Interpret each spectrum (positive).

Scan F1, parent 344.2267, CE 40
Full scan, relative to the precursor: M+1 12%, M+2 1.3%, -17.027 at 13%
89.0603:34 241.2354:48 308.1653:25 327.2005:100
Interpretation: Ion formula C14H34NO8+; adduct and structure open. This scan alone may not settle the call. It comes off at 3.3 min.

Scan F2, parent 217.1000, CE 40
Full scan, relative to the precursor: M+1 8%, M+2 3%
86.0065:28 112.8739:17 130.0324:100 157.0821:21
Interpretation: Tentatively dimorpholin-4-ylmethanethione, S=C(N1CCOCC1)N1CCOCC1 (C9H16N2O2S, [M+H]+). Likely class: Oxazinanes. It comes off at 3.2 min.
Ranked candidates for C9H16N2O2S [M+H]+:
- dimorpholin-4-ylmethanethione, S=C(N1CCOCC1)N1CCOCC1: 64%
- other: 36%
Annotated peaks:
- 130.0324 C5H8NOS+ (C4H9NO lost)
- 86.0065 C3H4NS+

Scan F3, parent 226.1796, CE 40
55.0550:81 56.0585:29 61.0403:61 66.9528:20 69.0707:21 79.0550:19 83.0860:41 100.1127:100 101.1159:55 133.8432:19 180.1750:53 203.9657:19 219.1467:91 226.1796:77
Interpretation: Ion formula probably C13H24NO2+. The spectrum may be mixed. It comes off at 3.2 min.
Annotated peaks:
- 226.1796 precursor
- 180.1750 C12H22N+ (CH2O2 lost)
- 100.1127 C6H14N+
- 83.0860 C6H11+
- 79.0550 C6H7+
- 69.0707 C5H9+
- 55.0550 C4H7+

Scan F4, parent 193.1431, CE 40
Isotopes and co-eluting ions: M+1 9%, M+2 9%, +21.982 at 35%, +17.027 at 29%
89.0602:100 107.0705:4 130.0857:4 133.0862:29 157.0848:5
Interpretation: C9H21O4+; most likely C9H20O4 as [M+H]+. No structure assigned. It comes off at 3.4 min.
Ranked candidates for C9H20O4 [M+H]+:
- 2-[2-(2-Propoxyethoxy)ethoxy]ethanol, CCCOCCOCCOCCO: 7%
- 2-[2-(2-propan-2-yloxyethoxy)ethoxy]ethanol, CC(C)OCCOCCOCCO: 5%
- 2-[2-(1-propan-2-yloxyethoxy)ethoxy]ethanol, CC(C)OC(C)OCCOCCO: 4%
- other: 84%
Annotated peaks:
- 133.0862 C6H13O3+ (C3H8O lost)
- 107.0705 C4H11O3+ (C5H10O lost)
- 89.0602 C4H9O2+

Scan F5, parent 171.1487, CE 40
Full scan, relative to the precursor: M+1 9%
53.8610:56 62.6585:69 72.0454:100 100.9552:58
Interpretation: Ion formula probably C9H19N2O+. This scan alone may not settle the call. Much of the strong signal is not assigned to this ion. It comes off at 3.2 min.

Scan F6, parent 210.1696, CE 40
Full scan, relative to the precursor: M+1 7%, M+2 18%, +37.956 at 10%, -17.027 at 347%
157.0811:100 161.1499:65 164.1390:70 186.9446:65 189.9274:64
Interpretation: Ion formula C9H24NO4+; adduct and structure open. Another ion of the same compound would help confirm this. Much of the strong signal is not assigned to this ion. It comes off at 3.3 min.

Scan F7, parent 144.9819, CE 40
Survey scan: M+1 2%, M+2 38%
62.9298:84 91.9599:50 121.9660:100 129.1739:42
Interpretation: Reads as inorganic or metal-containing ion. It comes off at 3.3 min.

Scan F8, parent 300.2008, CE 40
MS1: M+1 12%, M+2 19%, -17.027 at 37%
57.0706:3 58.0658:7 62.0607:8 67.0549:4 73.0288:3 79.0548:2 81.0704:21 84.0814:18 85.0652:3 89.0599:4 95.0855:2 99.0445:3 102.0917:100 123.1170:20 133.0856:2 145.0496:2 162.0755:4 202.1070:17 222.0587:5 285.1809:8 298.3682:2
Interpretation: Ion formula C12H30NO7+; adduct and structure open. Likely class: Organooxygen compounds. This scan alone may not settle the call. It comes off at 3.4 min.
Annotated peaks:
- 202.1070 C9H16NO4+ (C3H14O3 lost)
- 123.1170 C9H15+
- 81.0704 C6H9+
- 67.0549 C5H7+

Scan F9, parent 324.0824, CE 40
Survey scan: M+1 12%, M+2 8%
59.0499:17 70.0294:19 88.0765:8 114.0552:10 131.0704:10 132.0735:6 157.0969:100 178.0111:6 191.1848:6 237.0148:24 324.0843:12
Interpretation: No confident formula. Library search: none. It comes off at 3.2 min.

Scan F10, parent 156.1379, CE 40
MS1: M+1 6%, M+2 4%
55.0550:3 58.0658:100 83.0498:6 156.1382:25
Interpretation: [M+H]+ of C9H17NO, probably Triacetonamine, CC1(C)CC(=O)CC(C)(C)N1. Likely class: Piperidines. It comes off at 3.3 min.
Ranked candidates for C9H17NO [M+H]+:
- Triacetonamine, CC1(C)CC(=O)CC(C)(C)N1: 86%
- other: 14%
Annotated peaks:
- 156.1382 precursor
- 83.0498 C5H7O+ (C4H11N lost)
- 58.0658 C3H8N+ (C6H10O lost)

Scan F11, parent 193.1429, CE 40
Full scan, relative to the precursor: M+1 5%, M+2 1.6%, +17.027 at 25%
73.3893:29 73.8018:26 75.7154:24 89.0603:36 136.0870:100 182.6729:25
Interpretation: Ion formula C9H21O4+; adduct and structure open. This scan alone may not settle the call. It comes off at 3.3 min.

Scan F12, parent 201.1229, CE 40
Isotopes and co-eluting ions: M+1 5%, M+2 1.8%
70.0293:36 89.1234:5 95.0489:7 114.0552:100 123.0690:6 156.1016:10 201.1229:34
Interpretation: [M+H]+ of C9H16N2O3, probably dimorpholin-4-ylmethanone, O=C(N1CCOCC1)N1CCOCC1. Likely class: Oxazinanes. It comes off at 3.3 min.
Ranked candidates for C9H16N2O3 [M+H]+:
- dimorpholin-4-ylmethanone, O=C(N1CCOCC1)N1CCOCC1: 72%
- other: 28%
Annotated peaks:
- 201.1229 precursor
- 156.1016 C8H14NO2+ (CH3NO lost)
- 114.0552 C5H8NO2+ (piece *C(=O)N1CCOCC1)
- 95.0489 C6H7O+
- 70.0293 C3H4NO+

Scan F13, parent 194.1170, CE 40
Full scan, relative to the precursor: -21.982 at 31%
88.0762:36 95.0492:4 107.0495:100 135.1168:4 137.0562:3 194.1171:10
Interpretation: No confident formula. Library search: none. It comes off at 3.4 min.

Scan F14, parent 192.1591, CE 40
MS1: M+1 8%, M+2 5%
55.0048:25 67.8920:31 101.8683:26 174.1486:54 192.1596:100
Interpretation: C9H22NO3+; most likely C9H21NO3 as [M+H]+. No structure assigned. It comes off at 3.4 min.

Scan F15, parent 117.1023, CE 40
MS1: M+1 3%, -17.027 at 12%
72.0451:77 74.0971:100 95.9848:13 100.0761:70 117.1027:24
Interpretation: [M+H]+ of C5H12N2O, probably 1,1-diethylurea, CCN(CC)C(N)=O. Likely class: Organic carbonic acids and derivatives. It comes off at 3.5 min.
Ranked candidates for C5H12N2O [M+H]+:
- 1,1-diethylurea, CCN(CC)C(N)=O: 75%
- other: 25%
Annotated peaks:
- 117.1027 precursor
- 100.0761 C5H10NO+ (NH3 lost)
- 74.0971 C4H12N+ (HNCO lost)
- 72.0451 C3H6NO+ (C2H7N lost)

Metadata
Instrument: Thermo Q Exactive Orbitrap
Run type: medium control
Material: DMEM with 10% fetal bovine serum
Sample metadata: group: DON; chromatography: HILIC; SeQuant ZIC-pHILIC 5um polymer, 150x2.1mm
Study: Identifying a tryptophan derivative in hydrogen peroxide-treated cell culture medium
